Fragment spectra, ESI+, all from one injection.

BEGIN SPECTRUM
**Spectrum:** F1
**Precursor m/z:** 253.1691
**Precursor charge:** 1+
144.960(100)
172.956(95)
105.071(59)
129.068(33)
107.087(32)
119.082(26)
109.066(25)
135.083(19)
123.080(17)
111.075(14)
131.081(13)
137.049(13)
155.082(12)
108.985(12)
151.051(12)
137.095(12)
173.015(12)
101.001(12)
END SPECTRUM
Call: By mass alone: 105.071 C8H9+. Retention time: 29.3 min.

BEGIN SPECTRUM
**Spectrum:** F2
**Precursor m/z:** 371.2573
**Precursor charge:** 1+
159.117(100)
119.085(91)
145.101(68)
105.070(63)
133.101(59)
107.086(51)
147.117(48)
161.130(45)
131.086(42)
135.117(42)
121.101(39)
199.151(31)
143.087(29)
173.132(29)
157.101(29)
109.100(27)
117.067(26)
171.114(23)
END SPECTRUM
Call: Best ion formula, uncertain: C24H35O3+. Estimated probability 0.80. Retention time: 29.3 min.
Fragment ions: 159.117 C12H15+ | 157.101 C12H13+ | 147.117 C11H15+ | 145.101 C11H13+ | 143.087 C11H11+ | 135.117 C10H15+ | 133.101 C10H13+ | 131.086 C10H11+ | 121.101 C9H13+ | 119.085 C9H11+ | 107.086 C8H11+ | 105.070 C8H9+

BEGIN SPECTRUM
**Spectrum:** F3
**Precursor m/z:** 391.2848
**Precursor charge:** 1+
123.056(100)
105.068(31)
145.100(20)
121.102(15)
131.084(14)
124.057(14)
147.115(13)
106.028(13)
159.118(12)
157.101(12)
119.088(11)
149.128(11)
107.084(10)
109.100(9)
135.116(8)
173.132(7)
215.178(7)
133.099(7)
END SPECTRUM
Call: Best ion formula, uncertain: C24H39O4+. A better scan would help confirm this. Some main peaks are unassigned, so the spectrum may be mixed. Retention time: 29.3 min.

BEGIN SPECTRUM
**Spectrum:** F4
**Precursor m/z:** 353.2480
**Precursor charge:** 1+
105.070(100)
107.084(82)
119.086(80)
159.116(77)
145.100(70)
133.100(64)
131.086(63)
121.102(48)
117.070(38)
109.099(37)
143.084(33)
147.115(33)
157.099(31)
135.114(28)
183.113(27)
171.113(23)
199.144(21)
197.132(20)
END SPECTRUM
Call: Composition C24H33O2+; not identified further. Retention time: 29.3 min.

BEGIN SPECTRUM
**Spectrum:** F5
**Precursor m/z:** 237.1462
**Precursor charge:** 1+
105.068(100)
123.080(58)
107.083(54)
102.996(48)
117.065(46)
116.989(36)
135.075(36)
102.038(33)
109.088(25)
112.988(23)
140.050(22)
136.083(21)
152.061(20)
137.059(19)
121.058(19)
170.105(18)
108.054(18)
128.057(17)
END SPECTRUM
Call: Best ion formula, uncertain: C12H22NaO3+. Some main peaks are unassigned, so the spectrum may be mixed. Retention time: 29.4 min.

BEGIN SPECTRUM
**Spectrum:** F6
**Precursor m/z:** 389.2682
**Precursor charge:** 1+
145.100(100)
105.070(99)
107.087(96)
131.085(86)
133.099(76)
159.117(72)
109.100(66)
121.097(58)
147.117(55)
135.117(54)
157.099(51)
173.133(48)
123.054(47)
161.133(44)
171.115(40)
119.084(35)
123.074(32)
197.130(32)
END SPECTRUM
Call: Best ion formula, uncertain: C24H37O4+. Some main peaks are unassigned, so the spectrum may be mixed. Retention time: 29.4 min.

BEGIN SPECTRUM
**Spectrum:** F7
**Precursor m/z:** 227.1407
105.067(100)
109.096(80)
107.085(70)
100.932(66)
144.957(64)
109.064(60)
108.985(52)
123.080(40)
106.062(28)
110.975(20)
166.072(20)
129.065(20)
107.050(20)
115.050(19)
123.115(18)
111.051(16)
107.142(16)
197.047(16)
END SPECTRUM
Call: By mass alone: 115.050 C4H7N2O2+, 107.050 C7H7O+. Retention time: 29.5 min.

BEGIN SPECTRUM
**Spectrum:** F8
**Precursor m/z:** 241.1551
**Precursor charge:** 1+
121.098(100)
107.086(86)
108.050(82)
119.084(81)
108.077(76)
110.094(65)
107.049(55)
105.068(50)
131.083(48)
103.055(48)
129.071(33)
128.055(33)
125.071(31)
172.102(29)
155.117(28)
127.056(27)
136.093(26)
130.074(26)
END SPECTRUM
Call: Best ion formula, uncertain: C12H21N2O3+. Some main peaks are unassigned, so the spectrum may be mixed. Retention time: 29.5 min.

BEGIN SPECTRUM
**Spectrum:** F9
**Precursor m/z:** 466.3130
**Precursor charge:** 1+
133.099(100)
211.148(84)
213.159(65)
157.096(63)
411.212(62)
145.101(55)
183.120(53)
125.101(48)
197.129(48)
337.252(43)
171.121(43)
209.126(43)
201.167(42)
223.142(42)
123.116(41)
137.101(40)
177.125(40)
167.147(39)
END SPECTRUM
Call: By mass alone: 145.101 C11H13+. Retention time: 29.5 min.

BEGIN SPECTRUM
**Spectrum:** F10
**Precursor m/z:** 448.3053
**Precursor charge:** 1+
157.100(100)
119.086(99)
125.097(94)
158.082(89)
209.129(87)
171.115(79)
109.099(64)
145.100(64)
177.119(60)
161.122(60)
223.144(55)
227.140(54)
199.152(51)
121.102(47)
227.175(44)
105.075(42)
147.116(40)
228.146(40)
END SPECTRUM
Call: Composition C26H42NO5+; not identified further. Some main peaks are unassigned, so the spectrum may be mixed. Retention time: 29.5 min.

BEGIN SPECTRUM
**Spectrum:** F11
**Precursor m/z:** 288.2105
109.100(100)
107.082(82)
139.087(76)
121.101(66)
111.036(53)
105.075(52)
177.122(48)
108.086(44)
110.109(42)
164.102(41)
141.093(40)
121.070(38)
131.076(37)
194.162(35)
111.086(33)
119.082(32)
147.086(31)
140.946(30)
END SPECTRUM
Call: No confident match or formula. Retention time: 29.6 min.

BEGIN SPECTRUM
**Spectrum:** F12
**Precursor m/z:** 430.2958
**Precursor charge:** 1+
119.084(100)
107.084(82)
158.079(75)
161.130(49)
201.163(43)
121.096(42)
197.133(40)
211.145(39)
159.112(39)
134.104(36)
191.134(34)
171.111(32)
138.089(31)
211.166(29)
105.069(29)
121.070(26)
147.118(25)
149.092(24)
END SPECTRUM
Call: Best ion formula, uncertain: C26H40NO4+. Some main peaks are unassigned, so the spectrum may be mixed. Retention time: 29.6 min.

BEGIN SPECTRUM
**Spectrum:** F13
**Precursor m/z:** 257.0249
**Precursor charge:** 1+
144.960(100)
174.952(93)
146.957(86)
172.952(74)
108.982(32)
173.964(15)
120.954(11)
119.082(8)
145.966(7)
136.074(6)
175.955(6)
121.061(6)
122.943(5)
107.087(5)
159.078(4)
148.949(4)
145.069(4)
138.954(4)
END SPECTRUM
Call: Likely inorganic or metal-containing ion. Estimated probability 0.80. Retention time: 29.6 min.

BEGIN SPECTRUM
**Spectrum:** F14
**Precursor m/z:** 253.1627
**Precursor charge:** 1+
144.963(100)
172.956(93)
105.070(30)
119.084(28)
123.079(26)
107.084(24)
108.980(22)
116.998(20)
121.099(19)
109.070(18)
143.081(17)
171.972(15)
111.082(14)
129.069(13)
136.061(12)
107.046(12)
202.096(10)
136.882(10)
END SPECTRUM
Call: By mass alone: 105.070 C8H9+. Retention time: 29.7 min.

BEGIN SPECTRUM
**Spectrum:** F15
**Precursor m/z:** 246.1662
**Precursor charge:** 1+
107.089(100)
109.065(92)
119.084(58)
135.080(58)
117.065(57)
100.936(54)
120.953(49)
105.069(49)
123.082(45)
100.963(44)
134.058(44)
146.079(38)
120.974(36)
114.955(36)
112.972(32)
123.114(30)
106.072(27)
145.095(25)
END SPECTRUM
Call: No annotation. Retention time: 29.7 min.

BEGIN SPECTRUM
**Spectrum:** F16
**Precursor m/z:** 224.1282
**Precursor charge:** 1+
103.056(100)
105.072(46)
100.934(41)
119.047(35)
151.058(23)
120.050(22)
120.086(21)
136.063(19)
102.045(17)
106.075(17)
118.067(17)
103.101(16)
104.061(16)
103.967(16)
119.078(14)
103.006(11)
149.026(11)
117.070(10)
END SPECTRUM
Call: Best ion formula, uncertain: C12H18NO3+. Some main peaks are unassigned, so the spectrum may be mixed. Retention time: 29.7 min.

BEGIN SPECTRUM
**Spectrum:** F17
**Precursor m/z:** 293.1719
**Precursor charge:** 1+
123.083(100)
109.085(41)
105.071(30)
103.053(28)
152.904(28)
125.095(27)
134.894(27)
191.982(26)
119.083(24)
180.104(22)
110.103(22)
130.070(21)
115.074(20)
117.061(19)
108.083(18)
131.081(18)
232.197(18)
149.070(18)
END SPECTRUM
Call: By mass alone: 131.081 C5H11N2O2+. Retention time: 29.8 min.

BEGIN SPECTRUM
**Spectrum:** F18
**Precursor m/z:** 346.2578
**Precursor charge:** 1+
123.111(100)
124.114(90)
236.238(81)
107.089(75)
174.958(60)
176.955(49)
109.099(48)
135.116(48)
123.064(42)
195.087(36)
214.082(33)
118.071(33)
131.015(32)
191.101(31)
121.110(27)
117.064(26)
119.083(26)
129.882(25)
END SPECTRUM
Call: Unknown. Retention time: 29.8 min.

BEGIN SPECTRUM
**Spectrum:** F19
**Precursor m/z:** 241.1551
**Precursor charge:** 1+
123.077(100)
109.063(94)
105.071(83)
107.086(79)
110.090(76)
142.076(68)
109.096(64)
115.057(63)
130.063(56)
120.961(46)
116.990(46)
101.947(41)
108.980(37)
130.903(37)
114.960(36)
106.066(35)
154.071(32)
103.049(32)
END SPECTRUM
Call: Composition C12H21N2O3+; not identified further. Some main peaks are unassigned, so the spectrum may be mixed. Retention time: 29.8 min.

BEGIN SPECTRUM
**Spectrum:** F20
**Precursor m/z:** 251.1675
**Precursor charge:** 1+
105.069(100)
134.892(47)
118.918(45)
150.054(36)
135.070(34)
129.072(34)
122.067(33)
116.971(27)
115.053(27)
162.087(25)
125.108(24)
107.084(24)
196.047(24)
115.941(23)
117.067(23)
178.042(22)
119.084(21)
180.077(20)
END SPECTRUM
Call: Unknown. Retention time: 29.9 min.

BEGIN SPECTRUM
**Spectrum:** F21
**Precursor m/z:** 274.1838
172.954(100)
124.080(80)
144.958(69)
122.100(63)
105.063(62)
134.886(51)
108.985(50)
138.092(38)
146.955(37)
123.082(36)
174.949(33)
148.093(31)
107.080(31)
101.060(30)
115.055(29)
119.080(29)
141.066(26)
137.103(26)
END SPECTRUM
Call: By mass alone: 101.060 C5H9O2+. Retention time: 29.9 min.

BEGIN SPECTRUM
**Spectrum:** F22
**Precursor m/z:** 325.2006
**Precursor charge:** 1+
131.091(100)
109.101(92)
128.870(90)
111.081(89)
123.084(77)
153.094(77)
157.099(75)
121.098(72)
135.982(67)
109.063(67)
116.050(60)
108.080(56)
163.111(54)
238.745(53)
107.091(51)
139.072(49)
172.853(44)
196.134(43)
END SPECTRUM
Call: Best ion formula, uncertain: C18H29O5+. Some main peaks are unassigned, so the spectrum may be mixed. Retention time: 29.9 min.

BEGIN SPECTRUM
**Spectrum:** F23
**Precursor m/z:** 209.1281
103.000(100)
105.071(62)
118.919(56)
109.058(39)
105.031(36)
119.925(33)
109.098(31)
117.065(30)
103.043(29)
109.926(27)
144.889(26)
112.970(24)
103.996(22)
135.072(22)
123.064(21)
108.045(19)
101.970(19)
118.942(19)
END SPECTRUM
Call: By mass alone: 108.045 C6H6NO+, 105.071 C8H9+. Retention time: 29.9 min.

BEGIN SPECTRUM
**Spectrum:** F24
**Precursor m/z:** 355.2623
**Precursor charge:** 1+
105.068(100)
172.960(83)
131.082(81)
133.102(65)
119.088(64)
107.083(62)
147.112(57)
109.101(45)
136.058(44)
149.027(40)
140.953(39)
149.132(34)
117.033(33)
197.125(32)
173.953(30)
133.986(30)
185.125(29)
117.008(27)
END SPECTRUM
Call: By mass alone: 149.132 C11H17+, 133.102 C10H13+, 131.082 C5H11N2O2+, 109.101 C8H13+. Retention time: 30.0 min.

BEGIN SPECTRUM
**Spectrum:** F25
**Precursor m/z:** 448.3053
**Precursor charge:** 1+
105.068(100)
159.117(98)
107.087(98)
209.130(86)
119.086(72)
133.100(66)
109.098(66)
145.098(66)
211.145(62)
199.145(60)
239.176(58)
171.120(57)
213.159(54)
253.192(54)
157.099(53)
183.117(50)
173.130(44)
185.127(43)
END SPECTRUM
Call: Composition C26H42NO5+; not identified further. A better scan would help confirm this. Some main peaks are unassigned, so the spectrum may be mixed. Retention time: 30.0 min.

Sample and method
Listed for the study as a whole: rat, mouse
Mass spectrometer: 6530 QTOF/MS
Preparation in this study: Plasma samples from orally dosed animals analysed by LC-MS/MS on an Agilent 6530 QTOF.
Time: 1 h
Material: plasma
Dataset: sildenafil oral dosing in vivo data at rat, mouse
